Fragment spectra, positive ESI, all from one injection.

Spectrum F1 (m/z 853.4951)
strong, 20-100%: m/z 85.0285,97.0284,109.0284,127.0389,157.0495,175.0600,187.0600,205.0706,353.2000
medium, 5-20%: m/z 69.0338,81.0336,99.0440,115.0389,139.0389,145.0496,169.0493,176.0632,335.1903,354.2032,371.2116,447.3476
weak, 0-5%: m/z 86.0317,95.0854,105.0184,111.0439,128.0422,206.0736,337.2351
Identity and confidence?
Ion formula probably C45H73O15+. This scan alone may not settle the call. RT = 4.6 min.
Annotated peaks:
  447.3476: C28H47O4+
  205.0706: C8H13O6+
  187.0600: C8H11O5+
  175.0600: C7H11O5+
  169.0493: C8H9O4+
  157.0495: C7H9O4+
  145.0496: C6H9O4+
  139.0389: C7H7O3+
  127.0389: C6H7O3+
  115.0389: C5H7O3+
  109.0284: C6H5O2+
  105.0184: C3H5O4+
  99.0440: C5H7O2+
  97.0284: C5H5O2+
  85.0285: C4H5O2+
  81.0336: C5H5O+
  69.0338: C4H5O+

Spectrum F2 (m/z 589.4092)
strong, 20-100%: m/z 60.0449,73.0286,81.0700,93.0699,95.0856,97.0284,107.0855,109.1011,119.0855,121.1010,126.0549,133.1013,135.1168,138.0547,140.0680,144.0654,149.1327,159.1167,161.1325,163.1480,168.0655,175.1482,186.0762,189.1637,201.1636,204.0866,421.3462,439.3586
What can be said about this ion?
Ion formula probably C35H57O7+. RT = 4.5 min.
Annotated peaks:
  439.3586: C30H47O2+
  421.3462: C30H45O+
  201.1636: C15H21+
  189.1637: C14H21+
  175.1482: C13H19+
  163.1480: C12H19+
  161.1325: C12H17+
  159.1167: C12H15+
  149.1327: C11H17+
  135.1168: C10H15+
  133.1013: C10H13+
  121.1010: C9H13+
  119.0855: C9H11+
  109.1011: C8H13+
  107.0855: C8H11+
  97.0284: C5H5O2+
  95.0856: C7H11+
  93.0699: C7H9+
  81.0700: C6H9+
  73.0286: C3H5O2+

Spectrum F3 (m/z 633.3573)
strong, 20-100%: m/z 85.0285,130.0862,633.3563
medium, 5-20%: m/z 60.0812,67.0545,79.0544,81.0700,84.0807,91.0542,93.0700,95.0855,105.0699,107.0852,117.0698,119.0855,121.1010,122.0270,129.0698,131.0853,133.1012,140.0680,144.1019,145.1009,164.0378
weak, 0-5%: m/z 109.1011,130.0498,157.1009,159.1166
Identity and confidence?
Low-mass fragments fit 145.1009 C11H13+, 133.1012 C10H13+, 131.0853 C10H11+, 129.0698 C10H9+, 121.1010 C9H13+, 119.0855 C9H11+, 117.0698 C9H9+, 107.0852 C8H11+, 105.0699 C8H9+, 95.0855 C7H11+, 93.0700 C7H9+, 91.0542 C7H7+, 85.0285 C4H5O2+, 84.0807 C5H10N+, 81.0700 C6H9+, 79.0544 C6H7+, 67.0545 C5H7+, 60.0812 C3H10N+. Commonly read as 85.0285 (the acylcarnitine marker), though other structures fit. Ranked ion formulas (unconfirmed): C34H53N2O7S+ (score 0.09, explains 97%). RT = 4.9 min

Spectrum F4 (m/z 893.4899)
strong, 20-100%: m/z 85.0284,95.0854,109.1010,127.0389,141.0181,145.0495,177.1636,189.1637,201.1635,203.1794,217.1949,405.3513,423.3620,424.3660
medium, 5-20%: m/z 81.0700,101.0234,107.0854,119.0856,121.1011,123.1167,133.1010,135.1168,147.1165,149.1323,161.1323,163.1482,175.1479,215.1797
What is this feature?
Ion formula probably C47H73O16+. RT = 4.8 min.
Annotated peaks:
  423.3620: C30H47O+
  405.3513: C30H45+
  217.1949: C16H25+
  215.1797: C16H23+
  203.1794: C15H23+
  201.1635: C15H21+
  189.1637: C14H21+
  177.1636: C13H21+
  175.1479: C13H19+
  163.1482: C12H19+
  161.1323: C12H17+
  149.1323: C11H17+
  147.1165: C11H15+
  145.0495: C6H9O4+
  141.0181: C6H5O4+
  135.1168: C10H15+
  133.1010: C10H13+
  127.0389: C6H7O3+
  123.1167: C9H15+
  121.1011: C9H13+
  119.0856: C9H11+
  109.1010: C8H13+
  107.0854: C8H11+
  101.0234: C4H5O3+
  95.0854: C7H11+
  85.0284: C4H5O2+
  81.0700: C6H9+

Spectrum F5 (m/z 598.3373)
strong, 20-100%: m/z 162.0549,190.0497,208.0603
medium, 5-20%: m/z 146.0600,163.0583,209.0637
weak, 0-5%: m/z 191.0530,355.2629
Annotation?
Ranked ion formulas (unconfirmed): C31H52NO8S+ (score 0.17, explains 100%). RT = 4.5 min

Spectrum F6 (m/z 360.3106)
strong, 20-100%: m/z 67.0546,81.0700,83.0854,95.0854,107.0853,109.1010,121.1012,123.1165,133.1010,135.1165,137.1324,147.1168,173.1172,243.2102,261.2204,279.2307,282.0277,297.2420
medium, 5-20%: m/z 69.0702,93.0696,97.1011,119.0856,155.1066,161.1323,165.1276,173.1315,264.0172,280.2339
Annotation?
C20H42NO4+; most likely C20H38O4 as [M+NH4]+. No structure assigned. RT = 4.6 min.
Annotated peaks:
  297.2420: C18H33O3+ loss of C2H9NO
  279.2307: C18H31O2+ loss of C2H11NO2
  261.2204: C18H29O+ loss of C2H13NO3
  243.2102: C18H27+
  173.1315: C13H17+
  173.1172: C9H17O3+
  165.1276: C11H17O+
  161.1323: C12H17+
  155.1066: C9H15O2+
  147.1168: C11H15+
  137.1324: C10H17+
  135.1165: C10H15+
  133.1010: C10H13+
  123.1165: C9H15+
  121.1012: C9H13+
  119.0856: C9H11+
  109.1010: C8H13+
  107.0853: C8H11+
  97.1011: C7H13+
  95.0854: C7H11+
  93.0696: C7H9+
  83.0854: C6H11+
  81.0700: C6H9+
  69.0702: C5H9+
  67.0546: C5H7+

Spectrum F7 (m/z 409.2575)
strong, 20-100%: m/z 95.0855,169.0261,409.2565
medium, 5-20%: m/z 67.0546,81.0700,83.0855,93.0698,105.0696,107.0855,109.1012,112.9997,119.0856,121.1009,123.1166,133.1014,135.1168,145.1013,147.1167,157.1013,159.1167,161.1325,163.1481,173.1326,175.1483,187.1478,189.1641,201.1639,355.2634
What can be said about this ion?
Low-mass fragments fit 173.1326 C13H17+, 163.1481 C12H19+, 161.1325 C12H17+, 159.1167 C12H15+, 157.1013 C12H13+, 147.1167 C11H15+, 145.1013 C11H13+, 135.1168 C10H15+, 133.1014 C10H13+, 123.1166 C9H15+, 121.1009 C9H13+, 119.0856 C9H11+, 109.1012 C8H13+, 107.0855 C8H11+, 105.0696 C8H9+, 95.0855 C7H11+, 93.0698 C7H9+, 83.0855 C6H11+, 81.0700 C6H9+, 67.0546 C5H7+. RT = 4.8 min

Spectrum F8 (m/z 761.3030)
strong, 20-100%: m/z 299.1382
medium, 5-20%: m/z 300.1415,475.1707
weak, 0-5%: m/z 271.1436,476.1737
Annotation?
Ion formula probably C39H45N4O12+. RT = 4.6 min.
Possible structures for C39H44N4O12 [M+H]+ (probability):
  Bilirubin glucuronide, C=CC1=C(C)C(=Cc2[nH]c(Cc3[nH]c(C=C4NC(=O)C(C)=C4C=C)c(C)c3CCC(=O)O)c(CCC(=O)OC3OC(C(=O)O)C(O)C(O)C3O)c2C)NC1=O 0.30
  mono(glucosyluronic acid)bilirubin, C=CC1=C(C)C(=Cc2[nH]c(Cc3[nH]c(C=C4NC(=O)C(C)=C4C=C)c(C)c3CCC(=O)OC3OC(C(=O)O)C(O)C(O)C3O)c(CCC(=O)O)c2C)NC1=O 0.15
  something else 0.55
Annotated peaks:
  475.1707: C23H27N2O9+
  299.1382: C17H19N2O3+

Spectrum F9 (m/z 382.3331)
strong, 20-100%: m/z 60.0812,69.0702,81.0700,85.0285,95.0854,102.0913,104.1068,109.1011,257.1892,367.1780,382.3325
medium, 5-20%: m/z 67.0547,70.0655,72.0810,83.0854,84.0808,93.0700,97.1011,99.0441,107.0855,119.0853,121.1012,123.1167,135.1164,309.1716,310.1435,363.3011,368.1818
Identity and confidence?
Ion formula C23H44NO3+; adduct and structure open. This scan alone may not settle the call. RT = 4.8 min.
Annotated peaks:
  382.3325: precursor
  135.1164: C10H15+
  123.1167: C9H15+
  121.1012: C9H13+
  119.0853: C9H11+
  109.1011: C8H13+
  107.0855: C8H11+
  104.1068: C5H14NO+
  102.0913: C5H12NO+
  99.0441: C5H7O2+
  97.1011: C7H13+
  95.0854: C7H11+
  93.0700: C7H9+
  85.0285: C4H5O2+
  84.0808: C5H10N+
  83.0854: C6H11+
  81.0700: C6H9+
  72.0810: C4H10N+
  70.0655: C4H8N+
  69.0702: C5H9+
  67.0547: C5H7+
  60.0812: C3H10N+

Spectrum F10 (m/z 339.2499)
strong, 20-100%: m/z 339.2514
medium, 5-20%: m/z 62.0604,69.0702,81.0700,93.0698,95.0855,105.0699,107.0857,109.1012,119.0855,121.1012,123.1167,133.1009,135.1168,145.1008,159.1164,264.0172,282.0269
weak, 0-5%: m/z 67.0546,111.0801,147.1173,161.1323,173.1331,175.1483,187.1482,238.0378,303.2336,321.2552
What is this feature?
Likely 9,10-Dihydroxystearic acid, CCCCCCCCC(O)C(O)CCCCCCCC(=O)O or a close isomer (C18H36O4, [M+Na]+). Another ion of the same compound would help confirm this. RT = 4.5 min.
Annotated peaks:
  339.2514: precursor
  175.1483: C13H19+
  173.1331: C13H17+
  161.1323: C12H17+
  159.1164: C12H15+
  147.1173: C11H15+
  145.1008: C11H13+
  135.1168: C10H15+
  133.1009: C10H13+
  123.1167: C9H15+
  121.1012: C9H13+
  119.0855: C9H11+
  111.0801: C7H11O+
  109.1012: C8H13+
  107.0857: C8H11+
  105.0699: C8H9+
  95.0855: C7H11+
  93.0698: C7H9+
  81.0700: C6H9+
  69.0702: C5H9+
  67.0546: C5H7+

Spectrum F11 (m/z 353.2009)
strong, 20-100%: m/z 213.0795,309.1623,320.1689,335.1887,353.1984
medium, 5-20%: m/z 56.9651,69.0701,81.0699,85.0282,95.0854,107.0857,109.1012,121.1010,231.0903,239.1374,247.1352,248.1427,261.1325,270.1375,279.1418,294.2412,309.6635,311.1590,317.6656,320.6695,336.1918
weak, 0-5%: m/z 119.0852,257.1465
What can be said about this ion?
Low-mass fragments fit 121.1010 C9H13+, 119.0852 C9H11+, 109.1012 C8H13+, 107.0857 C8H11+, 95.0854 C7H11+, 85.0282 C4H5O2+, 81.0699 C6H9+, 69.0701 C5H9+. RT = 4.7 min

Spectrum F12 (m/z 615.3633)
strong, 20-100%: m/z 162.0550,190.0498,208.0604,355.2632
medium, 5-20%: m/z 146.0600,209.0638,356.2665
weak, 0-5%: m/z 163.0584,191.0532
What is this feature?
Ion formula probably C34H51N2O8+. Class: Steroids and steroid derivatives. RT = 4.8 min.
Annotated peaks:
  355.2632: C24H35O2+
  208.0604: C10H10NO4+
  190.0498: C10H8NO3+
  162.0550: C9H8NO2+
  146.0600: C9H8NO+

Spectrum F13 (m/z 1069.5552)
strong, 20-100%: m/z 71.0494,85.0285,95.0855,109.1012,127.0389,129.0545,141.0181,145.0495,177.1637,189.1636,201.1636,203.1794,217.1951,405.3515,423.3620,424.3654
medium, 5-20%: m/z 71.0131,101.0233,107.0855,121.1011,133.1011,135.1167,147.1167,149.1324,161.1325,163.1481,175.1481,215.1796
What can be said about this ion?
Likely Soyasaponin bg, CC1=C(O)C(=O)CC(OC2CC(C)(C)CC3C4=CCC5C6(C)CCC(OC7OC(C(=O)O)C(O)C(O)C7OC7OC(CO)C(O)C(O)C7OC7OC(C)C(O)C(O)C7O)C(C)(CO)C6CCC5(C)C4(C)CCC23C)O1 or a close isomer (C54H84O21, [M+H]+). RT = 4.6 min.
Possible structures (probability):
  Soyasaponin bg, CC1=C(O)C(=O)CC(OC2CC(C)(C)CC3C4=CCC5C6(C)CCC(OC7OC(C(=O)O)C(O)C(O)C7OC7OC(CO)C(O)C(O)C7OC7OC(C)C(O)C(O)C7O)C(C)(CO)C6CCC5(C)C4(C)CCC23C)O1 as [M+H]+ 0.21
  Primulic acid, CC1OC(OC2C(OC3CCC4(C)C(CCC5(C)C4CC=C4C6CC(C)(C)CCC6(CO)C(O)CC45C)C3(C)C)OC(C(=O)O)C(OC3OC(COC4OC(CO)C(O)C(O)C4O)C(O)C(O)C3O)C2O)C(O)C(O)C1O as [M+H-2H2O]+ 0.03
  something else 0.76
Annotated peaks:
  423.3620: C30H47O+
  405.3515: C30H45+
  217.1951: C16H25+
  215.1796: C16H23+
  203.1794: C15H23+
  201.1636: C15H21+
  189.1636: C14H21+
  177.1637: C13H21+
  175.1481: C13H19+
  163.1481: C12H19+
  161.1325: C12H17+
  149.1324: C11H17+
  147.1167: C11H15+
  145.0495: C6H9O4+
  141.0181: C6H5O4+
  135.1167: C10H15+
  133.1011: C10H13+
  129.0545: C6H9O3+
  127.0389: C6H7O3+
  121.1011: C9H13+
  109.1012: C8H13+
  107.0855: C8H11+
  101.0233: C4H5O3+
  95.0855: C7H11+
  85.0285: C4H5O2+
  71.0494: C4H7O+
  71.0131: C3H3O2+

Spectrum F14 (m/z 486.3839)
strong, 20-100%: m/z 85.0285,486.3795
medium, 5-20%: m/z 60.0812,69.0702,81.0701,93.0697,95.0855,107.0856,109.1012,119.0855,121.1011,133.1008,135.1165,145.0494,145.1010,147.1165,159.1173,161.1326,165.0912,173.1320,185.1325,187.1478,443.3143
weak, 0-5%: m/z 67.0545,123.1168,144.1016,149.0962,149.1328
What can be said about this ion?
Low-mass fragments fit 173.1320 C13H17+, 161.1326 C12H17+, 159.1173 C12H15+, 147.1165 C11H15+, 145.1010 C11H13+, 135.1165 C10H15+, 133.1008 C10H13+, 121.1011 C9H13+, 119.0855 C9H11+, 109.1012 C8H13+, 107.0856 C8H11+, 95.0855 C7H11+, 93.0697 C7H9+, 85.0285 C4H5O2+, 81.0701 C6H9+, 69.0702 C5H9+, 60.0812 C3H10N+. Commonly read as 85.0285 (the acylcarnitine marker), though other structures fit. RT = 4.6 min

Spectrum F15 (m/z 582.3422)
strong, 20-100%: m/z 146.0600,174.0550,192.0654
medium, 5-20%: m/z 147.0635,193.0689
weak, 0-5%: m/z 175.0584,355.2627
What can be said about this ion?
Ion formula probably C34H48NO7+. RT = 4.8 min.
Annotated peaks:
  192.0654: C10H10NO3+
  174.0550: C10H8NO2+
  146.0600: C9H8NO+

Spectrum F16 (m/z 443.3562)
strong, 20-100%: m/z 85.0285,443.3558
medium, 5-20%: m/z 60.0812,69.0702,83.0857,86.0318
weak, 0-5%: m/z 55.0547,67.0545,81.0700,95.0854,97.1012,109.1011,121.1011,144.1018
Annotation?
Probably CAR 18:1;O, C25H47NO5, as [M+H]+. The selected precursor is its M+1 isotope peak. RT = 4.6 min

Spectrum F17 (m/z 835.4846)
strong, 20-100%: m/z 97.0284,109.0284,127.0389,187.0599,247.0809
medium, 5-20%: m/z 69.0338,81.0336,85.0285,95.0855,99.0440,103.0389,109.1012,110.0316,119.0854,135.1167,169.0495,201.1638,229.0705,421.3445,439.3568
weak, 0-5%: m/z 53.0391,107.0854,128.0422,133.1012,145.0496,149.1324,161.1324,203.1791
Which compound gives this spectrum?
C45H71O14+; most likely C45H70O14 as [M+H]+. No structure assigned. RT = 4.7 min.
Annotated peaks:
  439.3568: C30H47O2+
  421.3445: C30H45O+
  247.0809: C10H15O7+
  229.0705: C10H13O6+
  203.1791: C15H23+
  201.1638: C15H21+
  187.0599: C8H11O5+
  169.0495: C8H9O4+
  161.1324: C12H17+
  149.1324: C11H17+
  145.0496: C6H9O4+
  135.1167: C10H15+
  133.1012: C10H13+
  127.0389: C6H7O3+
  119.0854: C9H11+
  109.1012: C8H13+
  109.0284: C6H5O2+
  107.0854: C8H11+
  103.0389: C4H7O3+
  99.0440: C5H7O2+
  97.0284: C5H5O2+
  95.0855: C7H11+
  85.0285: C4H5O2+
  81.0336: C5H5O+
  69.0338: C4H5O+
  53.0391: C4H5+

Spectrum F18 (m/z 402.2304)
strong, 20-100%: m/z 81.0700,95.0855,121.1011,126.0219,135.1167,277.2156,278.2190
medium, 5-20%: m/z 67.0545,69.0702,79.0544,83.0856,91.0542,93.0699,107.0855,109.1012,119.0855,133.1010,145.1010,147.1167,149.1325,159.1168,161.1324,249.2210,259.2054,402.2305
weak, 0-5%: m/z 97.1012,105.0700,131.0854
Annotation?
Tentatively the lipid FA 18:3;O amide of taurine (C20H35NO5S, [M+H]+). RT = 4.6 min.
Annotated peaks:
  402.2305: precursor
  277.2156: C18H29O2+
  259.2054: C18H27O+
  249.2210: C17H29O+
  161.1324: C12H17+
  159.1168: C12H15+
  149.1325: C11H17+
  147.1167: C11H15+
  145.1010: C11H13+
  135.1167: C10H15+
  133.1010: C10H13+
  131.0854: C10H11+
  126.0219: C2H8NO3S+
  121.1011: C9H13+
  119.0855: C9H11+
  109.1012: C8H13+
  107.0855: C8H11+
  105.0700: C8H9+
  97.1012: C7H13+
  95.0855: C7H11+
  93.0699: C7H9+
  91.0542: C7H7+
  83.0856: C6H11+
  81.0700: C6H9+
  79.0544: C6H7+
  69.0702: C5H9+
  67.0545: C5H7+

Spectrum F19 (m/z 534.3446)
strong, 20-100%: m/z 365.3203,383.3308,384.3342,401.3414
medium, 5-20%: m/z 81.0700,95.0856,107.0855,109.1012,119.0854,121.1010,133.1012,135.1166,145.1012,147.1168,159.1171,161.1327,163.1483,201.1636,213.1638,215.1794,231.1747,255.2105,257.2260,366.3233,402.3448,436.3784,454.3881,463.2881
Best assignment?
Ion formula C27H52NO7S+; adduct and structure open. This scan alone may not settle the call. RT = 4.6 min

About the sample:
Species: Mus musculus
Mass spectrometer: Q Exactive
Preparation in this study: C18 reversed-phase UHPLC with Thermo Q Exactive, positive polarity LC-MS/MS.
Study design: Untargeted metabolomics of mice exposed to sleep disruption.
Treatment: sleep disruption (group not specified)
Strain: C57BL/6N
Method: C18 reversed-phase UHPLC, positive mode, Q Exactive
Title: ONR MouseStudy
